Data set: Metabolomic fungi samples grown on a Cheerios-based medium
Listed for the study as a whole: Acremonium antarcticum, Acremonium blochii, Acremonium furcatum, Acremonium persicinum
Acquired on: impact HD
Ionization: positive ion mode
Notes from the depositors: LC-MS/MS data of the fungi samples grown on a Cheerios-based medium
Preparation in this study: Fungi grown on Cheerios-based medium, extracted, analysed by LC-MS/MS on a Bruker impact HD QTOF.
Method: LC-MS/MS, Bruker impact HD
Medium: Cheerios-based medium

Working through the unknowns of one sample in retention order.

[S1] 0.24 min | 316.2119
* 216.123;1.00 (C10H18NO4+ (C6H12O lost))
* 102.091;0.64 (C5H12NO+)
* 159.065;0.55 (C7H11O4+ (C9H19NO lost))
* 136.061;0.36
* 316.212;0.35 (precursor)
* 115.038;0.23 (C5H7O3+)
* 123.116;0.23 (C9H15+ (C7H15NO5 lost))
* 176.091;0.19 (C7H14NO4+ (C9H16O lost))
* 99.044;0.12 (C5H7O2+)
* 217.126;0.10
* 84.081;0.08 (C5H10N+)
* 128.107;0.06 (C7H14NO+ (C9H16O4 lost))
* 85.064;0.06 (C5H9O+)
* 97.028;0.06 (C5H5O2+)
* 81.070;0.06 (C6H9+)
* 164.057;0.05
* 103.094;0.05
* 144.064;0.05
* 126.055;0.04 (C6H8NO2+ (C10H22O3 lost))
* 160.067;0.04
* 314.104;0.04
* 124.120;0.03
* 137.062;0.03
* 116.106;0.03
* 184.171;0.03
* 87.044;0.03
* 95.086;0.02
* 202.107;0.02
Result: [M+H]+ of C16H29NO5; a weak lead is COC(=O)CCC(=O)OCCN1C(C)(C)CC(O)CC1(C)C or something close to it.
Chance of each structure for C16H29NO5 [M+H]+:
COC(=O)CCC(=O)OCCN1C(C)(C)CC(O)CC1(C)C (30%)
C=C(CC(=O)OC)OOCCN1C(C)(C)CC(O)CC1(C)C (19%)
CC1(C)CC(O)CC(C)(C)N1CCOC(=O)CCCC(=O)O (in silico) (6%)
COC(=O)CCC(=O)OCCN1C(C)(C)CCC(O)C1(C)C (4%)
something else (41%)

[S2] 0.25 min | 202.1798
* 102.091;1.00 (C5H12NO+ (C6H12O lost))
* 202.180;0.27 (precursor)
* 84.080;0.20 (C5H10N+ tetrahydropyridinium (piperidine type))
* 85.065;0.14 (C5H9O+ (C6H15NO lost))
* 81.071;0.08 (C6H9+ (C5H15NO2 lost))
* 85.028;0.06 (C4H5O2+ (C7H19N lost))
* 123.116;0.05 (C9H15+ (C2H9NO2 lost))
* 131.000;0.05
* 98.975;0.04
* 103.096;0.04
* 124.037;0.03
* 123.079;0.03
* 109.066;0.02
Result: [M+H]+ of C11H23NO2, probably 4-Hydroxy-1-(2-hydroxyethyl)-2,2,6,6-tetramethylpiperidine, CC1(C)CC(O)CC(C)(C)N1CCO. Likely class: Piperidines.
Chance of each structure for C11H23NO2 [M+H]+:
4-Hydroxy-1-(2-hydroxyethyl)-2,2,6,6-tetramethylpiperidine, CC1(C)CC(O)CC(C)(C)N1CCO (77%)
1-hydroxy-2,2,6-trimethyl-6-propylpiperidin-4-ol, CCCC1(C)CC(O)CC(C)(C)N1O (3%)
something else (20%)

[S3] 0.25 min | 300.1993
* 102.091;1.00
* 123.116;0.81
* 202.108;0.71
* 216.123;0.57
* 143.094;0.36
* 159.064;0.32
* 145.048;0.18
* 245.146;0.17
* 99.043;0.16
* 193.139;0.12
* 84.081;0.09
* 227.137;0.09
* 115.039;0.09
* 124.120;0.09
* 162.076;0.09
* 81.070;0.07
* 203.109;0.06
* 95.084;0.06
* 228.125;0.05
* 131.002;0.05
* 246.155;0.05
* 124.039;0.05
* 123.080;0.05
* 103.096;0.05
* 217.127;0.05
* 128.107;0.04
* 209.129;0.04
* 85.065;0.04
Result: Reads as magnesium adduct ion (MgC12H31NO4Na+).

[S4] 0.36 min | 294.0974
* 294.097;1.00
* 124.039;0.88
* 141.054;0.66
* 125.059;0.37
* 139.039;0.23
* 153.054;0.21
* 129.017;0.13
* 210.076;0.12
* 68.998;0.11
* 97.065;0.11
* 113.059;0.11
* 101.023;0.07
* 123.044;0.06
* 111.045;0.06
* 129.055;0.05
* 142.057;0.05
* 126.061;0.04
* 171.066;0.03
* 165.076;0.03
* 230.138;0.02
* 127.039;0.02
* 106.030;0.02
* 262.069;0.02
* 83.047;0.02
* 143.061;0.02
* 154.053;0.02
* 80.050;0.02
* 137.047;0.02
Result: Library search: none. Tentative formulas, best first: C14H16NO6+ (70% of fragment height). If right, neutral C14H15NO6, [M+H]+. Assuming C14H16NO6+: peaks explained: 210.076 C10H12NO4+, 153.054 C8H9O3+, 141.054 C7H9O3+, 139.039 C7H7O3+, 129.055 C6H9O3+, 129.017 C5H5O4+, 125.059 C7H9O2+, 124.039 C6H6NO2+, 113.059 C6H9O2+, 101.023 C4H5O3+, 97.065 C6H9O+, 68.998 C3HO2+.

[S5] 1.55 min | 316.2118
* 216.123;1.00 (C10H18NO4+ (C6H12O lost))
* 159.065;0.43 (C7H11O4+ (C9H19NO lost))
* 149.059;0.43 (C9H9O2+ (C7H21NO3 lost))
* 316.212;0.23 (precursor)
* 176.093;0.19
* 99.043;0.16 (C5H7O2+)
* 217.126;0.12
* 105.034;0.12 (C7H5O+)
* 115.037;0.11
* 102.089;0.08
* 150.062;0.08
* 160.073;0.07
* 118.063;0.05
* 144.069;0.05
* 95.047;0.05
* 139.072;0.05
* 105.071;0.04
* 123.117;0.04 (C9H15+ (C7H15NO5 lost))
* 81.070;0.04
* 161.060;0.04
* 177.078;0.04
* 126.051;0.04
* 192.101;0.03
* 62.070;0.03
* 145.045;0.03
Result: [M+H]+ of C16H29NO5; best candidate, uncertain: COC(=O)CCC(=O)OCCN1C(C)(C)CC(O)CC1(C)C. A better scan would help confirm this.
Chance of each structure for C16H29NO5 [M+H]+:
COC(=O)CCC(=O)OCCN1C(C)(C)CC(O)CC1(C)C (67%)
C=C(CC(=O)OC)OOCCN1C(C)(C)CC(O)CC1(C)C (3%)
something else (30%)

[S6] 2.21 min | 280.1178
* 124.086;1.00
* 133.065;0.82 (C9H9O+ (C5H9NO4 lost))
* 105.070;0.63 (C8H9+ (C6H9NO5 lost))
* 161.059;0.48 (C10H9O2+ (C4H9NO3 lost))
* 204.044;0.42
* 115.054;0.41 (C9H7+ (C5H11NO5 lost))
* 108.044;0.41 (C6H6NO+ (C8H12O4 lost))
* 202.049;0.40 (C11H8NO3+ (C3H10O2 lost))
* 91.055;0.35 (C7H7+ (C7H11NO5 lost))
* 103.053;0.35 (C8H7+ (C6H11NO5 lost))
* 92.050;0.32 (C6H6N+ (C8H12O5 lost))
* 141.070;0.29
* 131.048;0.26 (C9H7O+ (C5H11NO4 lost))
* 151.076;0.23 (C9H11O2+ (C5H7NO3 lost))
* 156.011;0.22
* 186.034;0.21
* 159.078;0.20
* 179.071;0.20
* 117.066;0.20
* 116.061;0.19 (C9H8+•)
* 213.114;0.18
* 121.064;0.18 (C8H9O+ (C6H9NO4 lost))
* 160.076;0.18 (C10H10NO+ (C4H8O4 lost))
* 144.055;0.17
* 107.048;0.17
* 188.072;0.17
* 145.064;0.17 (C10H9O+ (C4H9NO4 lost))
* 131.084;0.16
Result: C14H18NO5+; most likely C14H17NO5 as [M+H]+. No structure assigned. A better scan would help confirm this.

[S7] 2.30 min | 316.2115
* 102.091;1.00 (C5H12NO+)
* 123.117;0.33 (C9H15+ (C7H15NO5 lost))
* 128.107;0.19 (C7H14NO+ (C9H16O4 lost))
* 81.069;0.17 (C6H9+)
* 149.060;0.17 (C9H9O2+ (C7H21NO3 lost))
* 316.211;0.14 (precursor)
* 105.033;0.11 (C7H5O+)
* 106.038;0.10
* 115.038;0.10 (C5H7O3+)
* 84.081;0.09 (C5H10N+)
* 184.171;0.07
* 150.064;0.06
* 95.085;0.05 (C7H11+)
* 208.099;0.05
* 176.069;0.05
* 177.042;0.04
* 161.060;0.04 (C10H9O2+ (C6H21NO3 lost))
* 123.082;0.04
* 135.080;0.04
* 161.097;0.04
* 178.066;0.03
* 245.110;0.03
* 111.082;0.03
* 244.102;0.03
* 148.037;0.03
* 161.042;0.03
* 279.160;0.03
* 103.053;0.02
Result: C16H30NO5+; most likely C16H29NO5 as [M+H]+. No structure assigned.
Chance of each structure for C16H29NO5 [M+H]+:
COC(=O)CCC(=O)OCCN1C(C)(C)CC(O)CC1(C)C (11%)
CC1(C)CC(OC(=O)CCCC(=O)O)CC(C)(C)N1CCO (in silico) (3%)
COC(=O)CCC(=O)OC1CC(C)(C)N(CCO)C(C)(C)C1 (in silico) (3%)
something else (83%)

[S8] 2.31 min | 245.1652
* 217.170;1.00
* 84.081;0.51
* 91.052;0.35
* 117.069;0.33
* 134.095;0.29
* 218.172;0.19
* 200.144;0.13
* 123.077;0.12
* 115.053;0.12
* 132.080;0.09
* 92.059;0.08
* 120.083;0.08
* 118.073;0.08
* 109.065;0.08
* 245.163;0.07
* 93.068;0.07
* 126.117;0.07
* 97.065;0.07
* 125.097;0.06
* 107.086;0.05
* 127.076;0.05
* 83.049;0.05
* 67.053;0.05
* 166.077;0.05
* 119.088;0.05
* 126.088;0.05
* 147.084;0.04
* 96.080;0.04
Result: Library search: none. Formula: undetermined. Precursor loses CO to 217.170. Small ions: 134.095 C9H12N+, 132.080 C9H10N+, 107.086 C8H11+, 97.065 C6H9O+, 83.049 C5H7O+.

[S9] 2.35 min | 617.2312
* 271.081;1.00 (C13H14NNaO4+•)
* 320.111;0.70 (C16H18NO6+)
* 272.088;0.42
* 254.080;0.37 (C15H12NO3+)
* 228.075;0.32 (C12H13NaO3+•)
* 302.100;0.32 (C16H16NO5+)
* 199.037;0.28 (C10H8NaO3+)
* 540.005;0.20
* 322.127;0.18 (C16H20NO6+)
* 321.113;0.13
* 213.054;0.11 (C13H9O3+)
* 477.993;0.10
* 270.073;0.08 (C13H13NNaO4+)
* 558.014;0.07
* 273.090;0.06
* 255.083;0.05
* 475.990;0.05
* 304.117;0.05 (C16H18NO5+)
* 229.078;0.04
* 393.971;0.04
* 303.105;0.04
* 289.090;0.04
* 200.039;0.04
* 331.956;0.03
* 455.982;0.03
* 230.082;0.03
* 337.104;0.03
* 415.961;0.03
Result: Tentative composition C28H38N2NaO12+.

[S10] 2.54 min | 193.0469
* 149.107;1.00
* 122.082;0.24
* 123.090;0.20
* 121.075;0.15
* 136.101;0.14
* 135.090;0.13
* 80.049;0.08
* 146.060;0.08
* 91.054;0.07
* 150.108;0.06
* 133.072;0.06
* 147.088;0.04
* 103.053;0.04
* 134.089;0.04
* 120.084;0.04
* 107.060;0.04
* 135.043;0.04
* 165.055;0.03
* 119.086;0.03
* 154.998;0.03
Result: Tentative composition C8H10NaO4+. This ion alone may not settle the call. Much of the strong signal is not assigned to this ion.

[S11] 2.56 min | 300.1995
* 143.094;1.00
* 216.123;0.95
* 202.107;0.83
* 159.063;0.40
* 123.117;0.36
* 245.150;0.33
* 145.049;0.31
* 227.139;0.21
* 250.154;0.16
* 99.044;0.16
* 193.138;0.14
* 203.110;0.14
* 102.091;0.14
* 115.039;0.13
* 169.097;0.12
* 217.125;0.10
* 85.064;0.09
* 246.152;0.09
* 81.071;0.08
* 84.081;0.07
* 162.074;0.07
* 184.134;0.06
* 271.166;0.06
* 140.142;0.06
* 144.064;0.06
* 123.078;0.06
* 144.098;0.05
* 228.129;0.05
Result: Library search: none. Formula: undetermined. Small ions: 123.117 C9H15+, 102.091 C5H12NO+, 99.044 C5H7O2+, 85.064 C5H9O+.

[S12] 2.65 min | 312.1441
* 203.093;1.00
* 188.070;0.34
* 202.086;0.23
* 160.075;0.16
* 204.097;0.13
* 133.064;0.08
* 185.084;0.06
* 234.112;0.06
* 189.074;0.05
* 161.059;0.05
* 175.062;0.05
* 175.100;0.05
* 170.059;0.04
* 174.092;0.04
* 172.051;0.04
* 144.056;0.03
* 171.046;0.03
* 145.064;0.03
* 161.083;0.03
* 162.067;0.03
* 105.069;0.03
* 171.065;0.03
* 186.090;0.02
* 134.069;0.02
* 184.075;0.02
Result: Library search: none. Tentative formulas, best first: C15H22NO6+ (62% of fragment height). Assuming C15H22NO6+: fragments: 234.112 C13H16NO3+, 202.086 C12H12NO2+, 170.059 C11H8NO+, 161.059 C10H9O2+, 160.075 C10H10NO+, 133.064 C9H9O+.

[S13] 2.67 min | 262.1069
* 188.071;1.00 (C11H10NO2+ (C3H6O2 lost))
* 203.094;0.82 (C12H13NO2+•)
* 202.087;0.60
* 160.075;0.39 (C10H10NO+ (C4H6O3 lost))
* 175.063;0.16 (C10H9NO2+•)
* 189.075;0.15
* 170.059;0.14 (C11H8NO+ (C3H8O3 lost))
* 204.096;0.14
* 185.084;0.14 (C12H11NO+•)
* 133.065;0.13 (C9H9O+ (C5H7NO3 lost))
* 109.065;0.11 (C7H9O+ (C7H7NO3 lost))
* 171.044;0.11 (C11H7O2+ (C3H9NO2 lost))
* 144.055;0.11
* 171.063;0.11
* 184.074;0.10
* 123.081;0.10
* 169.087;0.10
* 105.069;0.08 (C8H9+ (C6H7NO4 lost))
* 105.036;0.07
* 161.078;0.07
* 175.100;0.07
* 162.068;0.07
* 134.071;0.07
* 131.046;0.07
* 147.045;0.07
* 176.070;0.06 (C10H10NO2+ (C4H6O2 lost))
* 174.092;0.06
* 159.079;0.06 (C11H11O+ (C3H5NO3 lost))
Result: Tentative composition C14H16NO4+.

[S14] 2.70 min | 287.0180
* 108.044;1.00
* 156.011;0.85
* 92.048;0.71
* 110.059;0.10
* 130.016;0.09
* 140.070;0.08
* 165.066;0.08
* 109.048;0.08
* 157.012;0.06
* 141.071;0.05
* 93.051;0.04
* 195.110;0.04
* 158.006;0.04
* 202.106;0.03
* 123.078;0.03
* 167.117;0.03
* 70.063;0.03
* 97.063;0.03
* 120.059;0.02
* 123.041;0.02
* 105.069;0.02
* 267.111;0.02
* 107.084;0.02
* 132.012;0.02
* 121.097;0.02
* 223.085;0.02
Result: [M+H]+ of C10H9ClN4O2S, probably Sulfachloropyridazine, Nc1ccc(S(=O)(=O)Nc2ccc(Cl)nn2)cc1. The selected precursor is its M+2 isotope peak.

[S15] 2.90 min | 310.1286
* 219.089;1.00 (C12H13NO3+•)
* 204.065;0.50 (C11H10NO3+ (C4H10O3 lost))
* 247.084;0.15
* 220.093;0.12
* 176.070;0.10 (C10H10NO2+ (C5H10O4 lost))
* 250.108;0.09
* 201.078;0.07
* 232.097;0.07 (C13H14NO3+ (C2H6O3 lost))
* 131.049;0.07 (C9H7O+ (C6H13NO5 lost))
* 205.069;0.06
* 160.051;0.06
* 178.062;0.05
* 231.065;0.05 (C13H11O4+ (C2H9NO2 lost))
* 186.055;0.05
* 149.059;0.05 (C9H9O2+ (C6H11NO4 lost))
* 191.093;0.04
* 218.081;0.04
* 187.037;0.03
* 132.055;0.03
* 232.061;0.03
* 185.059;0.03
* 173.082;0.03
* 188.046;0.03
* 248.086;0.03
* 200.069;0.03
* 190.086;0.02
* 150.067;0.02
* 187.058;0.02
Result: Tentative composition C15H20NO6+.

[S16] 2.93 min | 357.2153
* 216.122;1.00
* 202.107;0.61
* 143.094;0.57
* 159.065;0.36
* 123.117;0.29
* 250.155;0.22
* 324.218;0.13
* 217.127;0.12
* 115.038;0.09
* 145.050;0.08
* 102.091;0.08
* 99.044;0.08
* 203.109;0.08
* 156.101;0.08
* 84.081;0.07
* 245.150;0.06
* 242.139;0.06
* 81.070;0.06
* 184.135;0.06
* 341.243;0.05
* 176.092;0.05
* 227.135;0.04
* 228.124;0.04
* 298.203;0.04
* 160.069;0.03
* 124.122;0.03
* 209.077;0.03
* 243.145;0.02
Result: Reads as magnesium adduct ion (MgC17H34N2O2Cl+).

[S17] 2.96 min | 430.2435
* 216.123;1.00 (C10H18NO4+)
* 159.065;0.31 (C7H11O4+ (*CCOC(=O)CCC(=O)OC))
* 123.117;0.18 (C9H15+)
* 115.038;0.12 (C5H7O3+ (*C(=O)CCC(=O)OC))
* 217.126;0.11
* 430.245;0.10 (precursor)
* 99.044;0.07 (C5H7O2+)
* 242.138;0.07 (C12H20NO4+ (C9H16O4 lost))
* 102.090;0.05 (C5H12NO+)
* 81.070;0.04 (C6H9+)
* 160.068;0.04
* 176.092;0.03
* 84.081;0.03
Result: [M+H]+ of C21H35NO8, probably COC(=O)CCC(=O)OCCN1C(C)(C)CC(OC(=O)CCC(=O)OC)CC1(C)C. Likely class: Carboxylic acids and derivatives.
Chance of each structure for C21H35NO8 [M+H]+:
COC(=O)CCC(=O)OCCN1C(C)(C)CC(OC(=O)CCC(=O)OC)CC1(C)C (78%)
something else (22%)

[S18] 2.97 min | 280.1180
* 188.071;1.00 (C11H10NO2+ (C3H8O3 lost))
* 203.093;0.52 (C12H13NO2+•)
* 202.086;0.33 (C12H12NO2+ (C2H6O3 lost))
* 133.064;0.29 (C9H9O+ (C5H9NO4 lost))
* 204.063;0.22
* 193.049;0.17 (C10H9O4+ (C4H9NO lost))
* 160.074;0.17
* 131.049;0.16 (C9H7O+ (C5H11NO4 lost))
* 149.059;0.16 (C9H9O2+ (C5H9NO3 lost))
* 189.073;0.16
* 219.088;0.15 (C12H13NO3+•)
* 132.055;0.15
* 117.065;0.15
* 150.056;0.14
* 105.072;0.14
* 163.045;0.14
* 109.064;0.13 (C7H9O+ (C7H9NO4 lost))
* 159.074;0.13
* 119.086;0.13 (C9H11+ (C5H7NO5 lost))
* 161.057;0.12
* 204.098;0.12
* 123.081;0.12
* 171.045;0.10
* 144.057;0.10 (C10H8O+•)
* 147.041;0.10
* 146.071;0.10
* 148.073;0.10
* 162.062;0.10
Result: Tentative composition C14H18NO5+.
Chance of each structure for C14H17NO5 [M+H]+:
C=C1C(O)C2(C(=O)N1OC)C(=CCC)C=CC(=O)C2O (19%)
CCC=C1C=CC(=O)C(O)C12C(=O)N(OC)C1(C)OC21 (3%)
something else (78%)

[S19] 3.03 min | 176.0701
* 130.065;1.00 (C9H8N+ indolylmethyl (quinolinium))
* 131.067;0.14
* 103.054;0.13 (C8H7+ (C2H3NO2 lost))
* 104.053;0.03
* 105.044;0.02
Result: [M+H]+ of C10H9NO2, probably Indole-3-acetic acid, O=C(O)Cc1c[nH]c2ccccc12. Likely class: Indoles and derivatives.
Chance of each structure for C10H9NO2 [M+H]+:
Indole-3-acetic acid, O=C(O)Cc1c[nH]c2ccccc12 (71%)
something else (29%)
